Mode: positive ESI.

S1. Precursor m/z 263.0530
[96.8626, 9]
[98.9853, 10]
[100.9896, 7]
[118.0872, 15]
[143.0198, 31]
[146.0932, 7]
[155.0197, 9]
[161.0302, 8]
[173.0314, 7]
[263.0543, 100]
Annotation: Low-mass fragments fit 146.0932 C5H12N3O2+, 118.0872 C5H12NO2+. Formula: undetermined. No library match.

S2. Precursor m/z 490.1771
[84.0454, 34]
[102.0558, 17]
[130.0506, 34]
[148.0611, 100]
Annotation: Reads as magnesium adduct ion (MgC17H30N4O11+). Estimated probability 0.56.

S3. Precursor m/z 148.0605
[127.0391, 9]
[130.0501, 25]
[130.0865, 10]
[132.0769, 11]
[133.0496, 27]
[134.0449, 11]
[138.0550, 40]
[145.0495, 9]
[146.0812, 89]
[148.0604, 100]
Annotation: C5H10NO4+; most likely C5H9NO4 as [M+H]+. No structure assigned.

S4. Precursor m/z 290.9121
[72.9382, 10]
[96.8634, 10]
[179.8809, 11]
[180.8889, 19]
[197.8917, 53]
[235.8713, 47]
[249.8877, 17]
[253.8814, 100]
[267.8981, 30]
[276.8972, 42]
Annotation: Likely inorganic or metal-containing ion. Estimated probability 0.80.

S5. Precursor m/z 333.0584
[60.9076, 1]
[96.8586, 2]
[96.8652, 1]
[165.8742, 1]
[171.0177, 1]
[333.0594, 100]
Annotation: Composition C11H18KO9+; not identified further. This ion alone may not settle the call.

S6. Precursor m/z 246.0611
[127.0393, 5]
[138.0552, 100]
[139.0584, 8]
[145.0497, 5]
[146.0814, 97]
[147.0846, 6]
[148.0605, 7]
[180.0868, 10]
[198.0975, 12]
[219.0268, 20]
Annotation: Composition C9H12NO7+; not identified further. This scan alone may not settle the call. Estimated probability 0.97.
Peak formulas, by exact mass: 127.0393 C6H7O3+; 138.0552 C7H8NO2+; 145.0497 C6H9O4+; 146.0814 C6H12NO3+ loss of C3O4; 148.0605 C5H10NO4+ loss of C4H2O3

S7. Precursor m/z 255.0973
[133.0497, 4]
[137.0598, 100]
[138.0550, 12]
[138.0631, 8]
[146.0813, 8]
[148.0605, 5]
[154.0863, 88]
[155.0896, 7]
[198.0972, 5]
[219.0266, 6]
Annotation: Likely Nicotinamide riboside, NC(=O)c1ccc[n+](C2OC(CO)C(O)C2O)c1 (C11H15N2O5, [M]+). This scan alone may not settle the call. Estimated probability 0.87.
Peak formulas, by exact mass: 137.0598 C8H9O2+; 138.0550 C7H8NO2+; 146.0813 C6H12NO3+; 148.0605 C5H10NO4+; 154.0863 C8H12NO2+
Possible structures for C11H15N2O5 [M]+ (probability): Nicotinamide riboside, NC(=O)c1ccc[n+](C2OC(CO)C(O)C2O)c1: 0.87; something else: 0.13

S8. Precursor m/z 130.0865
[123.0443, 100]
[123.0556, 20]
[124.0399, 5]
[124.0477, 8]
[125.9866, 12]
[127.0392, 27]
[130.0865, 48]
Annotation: Composition C6H12NO2+; not identified further. Much of the strong signal is not assigned to this ion.
